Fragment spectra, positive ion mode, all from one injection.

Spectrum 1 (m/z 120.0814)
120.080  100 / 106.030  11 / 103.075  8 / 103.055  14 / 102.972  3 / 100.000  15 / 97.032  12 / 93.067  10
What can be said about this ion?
Ion formula C8H10N+; adduct and structure open. A better scan would help confirm this. Observed at 0.8 min.

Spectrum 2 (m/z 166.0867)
166.086  75 "C9H12NO2+ precursor" / 151.974  3 / 146.996  5 / 143.996  4 / 143.003  4 / 133.126  4 / 131.047  10 / 125.987  4 / 121.083  15 / 120.081  100 "C8H10N+ (CH2O2 lost)" / 119.085  4 / 115.050  3 / 109.065  4 "C7H9O+ (C2H3NO lost)" / 109.032  6 / 108.057  4 / 107.053  5 / 106.077  4 / 104.979  4 / 103.057  13 / 93.069  2 / 85.118  2 / 85.059  2
Annotation?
Likely formula C9H11NO2 ([M+H]+, ion C9H12NO2+). A better scan would help confirm this. Observed at 0.8 min.

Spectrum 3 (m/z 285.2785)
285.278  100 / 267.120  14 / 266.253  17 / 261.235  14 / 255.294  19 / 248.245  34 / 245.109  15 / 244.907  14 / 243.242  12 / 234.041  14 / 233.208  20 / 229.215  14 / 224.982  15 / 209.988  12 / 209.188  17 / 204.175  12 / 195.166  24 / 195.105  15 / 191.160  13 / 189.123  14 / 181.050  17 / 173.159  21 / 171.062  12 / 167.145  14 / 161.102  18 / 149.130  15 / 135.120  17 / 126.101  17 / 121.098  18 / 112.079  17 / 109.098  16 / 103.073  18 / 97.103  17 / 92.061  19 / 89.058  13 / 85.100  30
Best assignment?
Best ion formula, uncertain: C18H37O2+. Some main peaks are unassigned, so the spectrum may be mixed. Observed at 0.9 min.

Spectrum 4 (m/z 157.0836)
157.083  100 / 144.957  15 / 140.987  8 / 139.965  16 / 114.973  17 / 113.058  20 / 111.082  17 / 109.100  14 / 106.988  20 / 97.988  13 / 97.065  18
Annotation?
Best ion formula, uncertain: C6H14NaO3+. Another ion of the same compound would help confirm this. Observed at 0.9 min.

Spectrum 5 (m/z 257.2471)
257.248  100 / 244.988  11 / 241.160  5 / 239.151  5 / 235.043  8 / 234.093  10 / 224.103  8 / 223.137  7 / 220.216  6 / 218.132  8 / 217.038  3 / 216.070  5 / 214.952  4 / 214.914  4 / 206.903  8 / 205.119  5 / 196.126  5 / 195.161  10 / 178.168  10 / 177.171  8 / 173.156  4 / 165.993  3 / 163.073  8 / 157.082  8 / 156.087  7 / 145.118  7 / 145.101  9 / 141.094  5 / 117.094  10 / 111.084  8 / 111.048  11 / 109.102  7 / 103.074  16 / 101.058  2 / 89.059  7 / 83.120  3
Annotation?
Best ion formula, uncertain: C16H33O2+. A better scan would help confirm this. Observed at 0.9 min.

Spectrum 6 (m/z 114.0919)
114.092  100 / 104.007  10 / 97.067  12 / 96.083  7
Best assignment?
Ion formula C6H12NO+; adduct and structure open. Observed at 0.9 min.

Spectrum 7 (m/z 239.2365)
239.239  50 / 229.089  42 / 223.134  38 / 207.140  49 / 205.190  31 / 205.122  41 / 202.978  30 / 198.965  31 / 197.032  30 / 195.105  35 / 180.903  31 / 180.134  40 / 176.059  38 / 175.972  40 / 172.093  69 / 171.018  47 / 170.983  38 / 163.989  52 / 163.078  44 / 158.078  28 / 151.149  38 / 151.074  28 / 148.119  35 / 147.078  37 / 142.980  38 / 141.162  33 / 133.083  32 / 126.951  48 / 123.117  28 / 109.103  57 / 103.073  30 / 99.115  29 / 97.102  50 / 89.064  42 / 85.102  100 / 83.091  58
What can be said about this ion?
Best ion formula, uncertain: C16H31O+. Some main peaks are unassigned, so the spectrum may be mixed. Observed at 0.9 min.

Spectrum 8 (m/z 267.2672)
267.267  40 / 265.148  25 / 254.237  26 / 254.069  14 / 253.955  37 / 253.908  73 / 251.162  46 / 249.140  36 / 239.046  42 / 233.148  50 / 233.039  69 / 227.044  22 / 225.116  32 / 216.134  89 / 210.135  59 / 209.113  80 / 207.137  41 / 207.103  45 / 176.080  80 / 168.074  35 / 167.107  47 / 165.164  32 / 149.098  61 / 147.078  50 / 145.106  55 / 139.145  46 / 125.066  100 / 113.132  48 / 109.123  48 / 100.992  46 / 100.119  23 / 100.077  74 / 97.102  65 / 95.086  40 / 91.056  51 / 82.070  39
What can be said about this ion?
Best ion formula, uncertain: C18H35O+. A better scan would help confirm this. Some main peaks are unassigned, so the spectrum may be mixed. Observed at 0.9 min.

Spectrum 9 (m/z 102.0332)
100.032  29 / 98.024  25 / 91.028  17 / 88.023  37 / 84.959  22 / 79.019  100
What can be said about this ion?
Unknown. Observed at 0.9 min.

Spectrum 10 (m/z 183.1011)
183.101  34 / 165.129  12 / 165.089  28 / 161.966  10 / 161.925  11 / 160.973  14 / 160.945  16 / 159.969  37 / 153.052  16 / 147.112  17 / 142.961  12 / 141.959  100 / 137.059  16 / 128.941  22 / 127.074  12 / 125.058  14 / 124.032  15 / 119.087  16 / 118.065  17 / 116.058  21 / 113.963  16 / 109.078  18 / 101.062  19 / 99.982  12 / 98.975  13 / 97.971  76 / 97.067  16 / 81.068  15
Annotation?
Best ion formula, uncertain: C10H15O3+. A better scan would help confirm this. Some main peaks are unassigned, so the spectrum may be mixed. Observed at 0.9 min.

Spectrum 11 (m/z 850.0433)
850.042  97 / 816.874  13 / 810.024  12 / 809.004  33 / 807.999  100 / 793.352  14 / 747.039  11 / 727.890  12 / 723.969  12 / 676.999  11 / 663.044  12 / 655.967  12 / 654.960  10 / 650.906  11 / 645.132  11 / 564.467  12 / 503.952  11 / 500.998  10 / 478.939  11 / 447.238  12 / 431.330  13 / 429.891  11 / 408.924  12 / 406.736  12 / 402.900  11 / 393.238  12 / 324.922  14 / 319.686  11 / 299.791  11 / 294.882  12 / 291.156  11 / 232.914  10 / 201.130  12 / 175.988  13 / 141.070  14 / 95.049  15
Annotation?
Losses from the precursor: C3H6 to 807.999. Low-mass fragments fit 141.070 C11H9+. Observed at 0.9 min.

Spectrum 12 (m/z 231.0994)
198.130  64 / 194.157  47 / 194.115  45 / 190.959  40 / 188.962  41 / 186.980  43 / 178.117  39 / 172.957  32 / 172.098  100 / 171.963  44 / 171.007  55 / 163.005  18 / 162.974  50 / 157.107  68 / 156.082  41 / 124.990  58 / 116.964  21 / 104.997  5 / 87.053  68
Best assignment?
Ion formula C12H16NaO3+; adduct and structure open. Another ion of the same compound would help confirm this. Some main peaks are unassigned, so the spectrum may be mixed. Observed at 0.9 min.

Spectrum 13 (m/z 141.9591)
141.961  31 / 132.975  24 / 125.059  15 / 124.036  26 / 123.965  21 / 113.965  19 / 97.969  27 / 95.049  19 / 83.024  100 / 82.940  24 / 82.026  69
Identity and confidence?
Losses from the precursor: CO to 113.965, CO2 to 97.969. Observed at 0.9 min.

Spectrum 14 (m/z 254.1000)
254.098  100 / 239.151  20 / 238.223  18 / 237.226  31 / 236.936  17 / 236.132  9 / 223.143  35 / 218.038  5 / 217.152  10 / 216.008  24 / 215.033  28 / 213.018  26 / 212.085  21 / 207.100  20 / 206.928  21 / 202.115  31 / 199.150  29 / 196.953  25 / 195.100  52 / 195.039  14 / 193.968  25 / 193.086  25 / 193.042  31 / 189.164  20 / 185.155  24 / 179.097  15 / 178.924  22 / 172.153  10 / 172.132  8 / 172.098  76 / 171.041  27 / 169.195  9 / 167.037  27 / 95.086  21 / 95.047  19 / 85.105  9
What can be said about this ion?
Low-mass fragments fit 95.086 C7H11+. Observed at 1.0 min.

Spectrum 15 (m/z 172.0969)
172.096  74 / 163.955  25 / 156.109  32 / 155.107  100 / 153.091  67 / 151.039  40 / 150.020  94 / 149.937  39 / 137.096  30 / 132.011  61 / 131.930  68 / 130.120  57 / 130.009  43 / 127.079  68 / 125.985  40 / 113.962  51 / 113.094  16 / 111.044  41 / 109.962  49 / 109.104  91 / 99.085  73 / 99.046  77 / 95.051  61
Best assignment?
Ion formula C8H14NO3+; adduct and structure open. Some main peaks are unassigned, so the spectrum may be mixed. Observed at 1.0 min.

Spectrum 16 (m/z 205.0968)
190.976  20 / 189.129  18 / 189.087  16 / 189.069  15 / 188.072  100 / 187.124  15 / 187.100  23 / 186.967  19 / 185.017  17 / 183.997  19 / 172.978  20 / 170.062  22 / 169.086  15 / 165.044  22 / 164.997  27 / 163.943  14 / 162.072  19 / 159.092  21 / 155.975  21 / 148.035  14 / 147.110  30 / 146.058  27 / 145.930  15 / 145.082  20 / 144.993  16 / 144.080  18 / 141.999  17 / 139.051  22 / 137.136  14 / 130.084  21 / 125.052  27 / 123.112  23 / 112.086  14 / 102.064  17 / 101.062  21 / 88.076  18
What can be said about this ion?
Losses from the precursor: CH2O2 to 159.092. Low-mass fragments fit 159.092 C10H11N2+, 88.076 C4H10NO+. Commonly read as 159.092 (tryptophan immonium), though other structures fit. Observed at 1.1 min.

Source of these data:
Organism or sample type: Homo sapiens
Instrument: maXis
Preparation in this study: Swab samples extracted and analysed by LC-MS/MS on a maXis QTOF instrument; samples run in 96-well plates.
Run details: material: skin of right hand
Dataset: Amazon skin and environmental samples
Tags: Amazon, skin, environment
